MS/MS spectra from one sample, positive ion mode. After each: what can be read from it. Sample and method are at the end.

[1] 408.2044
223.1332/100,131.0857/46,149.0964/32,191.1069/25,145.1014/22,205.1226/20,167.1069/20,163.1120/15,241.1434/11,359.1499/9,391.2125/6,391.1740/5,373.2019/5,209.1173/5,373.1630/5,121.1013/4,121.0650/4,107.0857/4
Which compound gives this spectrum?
Low-mass fragments fit 167.1069 C10H15O2+, 163.1120 C11H15O+, 149.0964 C10H13O+, 145.1014 C11H13+, 131.0857 C10H11+. Tentative formulas, best first: C20H31N3O4P+ 0.15; C18H34NO7S+ 0.12. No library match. Retention 8.1 min.

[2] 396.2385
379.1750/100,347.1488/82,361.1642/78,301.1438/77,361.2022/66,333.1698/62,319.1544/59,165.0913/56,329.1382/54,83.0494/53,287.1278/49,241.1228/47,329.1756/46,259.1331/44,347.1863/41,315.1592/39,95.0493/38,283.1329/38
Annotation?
Likely formula C21H30O6 ([M+NH4]+, ion C21H34NO6+). Confidence 0.95. Retention 8.1 min.
Peak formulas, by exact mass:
- 83.0494 = C5H7O+
- 95.0493 = C6H7O+
- 165.0913 = C10H13O2+
- 283.1329 = C18H19O3+
- 301.1438 = C18H21O4+ (loss of C3H13NO2)
- 315.1592 = C19H23O4+ (loss of C2H11NO2)
- 319.1544 = C18H23O5+ (loss of C3H11NO)
- 329.1756 = C20H25O4+ (loss of CH9NO2)
- 333.1698 = C19H25O5+ (loss of C2H9NO)
- 347.1863 = C20H27O5+ (loss of CH7NO)
- 361.2022 = C21H29O5+ (loss of H2O + NH3)

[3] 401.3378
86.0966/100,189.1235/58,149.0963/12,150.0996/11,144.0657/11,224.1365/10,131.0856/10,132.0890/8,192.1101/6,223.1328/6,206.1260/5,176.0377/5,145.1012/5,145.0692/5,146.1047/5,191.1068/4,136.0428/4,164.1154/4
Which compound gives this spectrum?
Tentative formulas, best first: C22H45N2O4+ 0.58. If right, neutral C22H44N2O4, [M+H]+. Assuming C22H45N2O4+: peaks explained: 191.1068 C12H15O2+, 189.1235 C8H17N2O3+, 149.0963 C10H13O+, 145.1012 C11H13+, 144.0657 C6H10NO3+, 131.0856 C10H11+, 86.0966 C5H12N+. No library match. Retention 8.2 min.

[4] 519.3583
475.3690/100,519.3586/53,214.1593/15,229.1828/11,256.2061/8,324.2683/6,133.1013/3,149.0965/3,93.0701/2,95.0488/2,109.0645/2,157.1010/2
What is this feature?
Likely formula C33H46N2O3 ([M+H]+, ion C33H47N2O3+). Confidence 0.70. Retention 8.2 min.
Peak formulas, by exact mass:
- 214.1593 = C15H20N+
- 229.1828 = C16H23N+•
- 256.2061 = C18H26N+
- 324.2683 = C23H34N+
- 475.3690 = C32H47N2O+ (loss of CO2)
- 519.3586 = precursor

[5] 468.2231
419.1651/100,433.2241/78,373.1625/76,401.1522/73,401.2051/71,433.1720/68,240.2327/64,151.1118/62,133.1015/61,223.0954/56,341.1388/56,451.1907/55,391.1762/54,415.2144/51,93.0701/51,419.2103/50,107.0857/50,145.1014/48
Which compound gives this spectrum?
Composition C23H34NO9+; not identified further. A better scan would help confirm this. Confidence 0.98. Retention 8.3 min.
Peak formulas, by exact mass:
- 93.0701 = C7H9+
- 107.0857 = C8H11+
- 145.1014 = C11H13+
- 151.1118 = C10H15O+
- 240.2327 = C15H30NO+
- 341.1388 = C20H21O5+
- 391.1762 = C21H27O7+ (loss of C2H7NO2)
- 401.2051 = C19H31NO8+•

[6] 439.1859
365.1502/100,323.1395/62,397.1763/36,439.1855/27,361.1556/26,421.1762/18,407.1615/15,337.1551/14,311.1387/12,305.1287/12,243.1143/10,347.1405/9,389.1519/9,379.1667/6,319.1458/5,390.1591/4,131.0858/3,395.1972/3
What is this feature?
Likely formula C24H26N2O6 ([M+H]+, ion C24H27N2O6+). Confidence 0.87. Retention 8.3 min.
Peak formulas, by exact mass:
- 305.1287 = C19H17N2O2+
- 311.1387 = C18H19N2O3+
- 323.1395 = C19H19N2O3+
- 337.1551 = C20H21N2O3+
- 361.1556 = C22H21N2O3+ (loss of C2H6O3)
- 365.1502 = C21H21N2O4+ (loss of C3H6O2)
- 379.1667 = C22H23N2O4+ (loss of C2H4O2)
- 397.1763 = C22H25N2O5+ (loss of C2H2O)
- 407.1615 = C23H23N2O5+ (loss of CH4O)
- 421.1762 = C24H25N2O5+ (loss of H2O)
- 439.1855 = precursor

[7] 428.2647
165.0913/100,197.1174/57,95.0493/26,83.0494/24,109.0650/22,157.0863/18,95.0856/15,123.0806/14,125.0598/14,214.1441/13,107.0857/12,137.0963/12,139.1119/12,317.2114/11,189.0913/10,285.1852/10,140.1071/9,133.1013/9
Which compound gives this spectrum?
Likely formula C22H37NO7 ([M+H]+, ion C22H38NO7+). Confidence 0.89. Retention 8.3 min.
Peak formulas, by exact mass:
- 83.0494 = C5H7O+
- 95.0493 = C6H7O+
- 95.0856 = C7H11+
- 107.0857 = C8H11+
- 109.0650 = C7H9O+
- 123.0806 = C8H11O+
- 125.0598 = C7H9O2+
- 137.0963 = C9H13O+
- 139.1119 = C9H15O+
- 140.1071 = C8H14NO+
- 157.0863 = C8H13O3+
- 165.0913 = C10H13O2+
- 189.0913 = C12H13O2+
- 197.1174 = C11H17O3+
- 214.1441 = C11H20NO3+
- 285.1852 = C19H25O2+
- 317.2114 = C20H29O3+

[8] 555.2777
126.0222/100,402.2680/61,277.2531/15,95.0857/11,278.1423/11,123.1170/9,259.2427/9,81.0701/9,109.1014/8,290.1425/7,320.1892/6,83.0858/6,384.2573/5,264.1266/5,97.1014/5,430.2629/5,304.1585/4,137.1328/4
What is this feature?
Likely formula C24H46N2O8S2 ([M+H]+, ion C24H47N2O8S2+). Confidence 0.76. Retention 8.3 min.
Peak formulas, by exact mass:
- 81.0701 = C6H9+
- 83.0858 = C6H11+
- 95.0857 = C7H11+
- 97.1014 = C7H13+
- 109.1014 = C8H13+
- 123.1170 = C9H15+
- 126.0222 = C2H8NO3S+
- 137.1328 = C10H17+
- 259.2427 = C19H31+
- 264.1266 = C11H22NO4S+
- 277.2531 = C19H33O+
- 278.1423 = C12H24NO4S+
- 290.1425 = C13H24NO4S+
- 304.1585 = C14H26NO4S+
- 320.1892 = C15H30NO4S+
- 384.2573 = C21H38NO3S+
- 402.2680 = C21H40NO4S+
- 430.2629 = C22H40NO5S+

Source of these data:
Source given for the study: Ocean Environmental Samples
Instrument: Q Exactive
Study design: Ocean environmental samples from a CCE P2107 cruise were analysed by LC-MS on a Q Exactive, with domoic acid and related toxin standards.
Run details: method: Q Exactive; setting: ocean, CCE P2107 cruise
Project: 220420 CCEP2107JA EnvMetabOrbi
Repository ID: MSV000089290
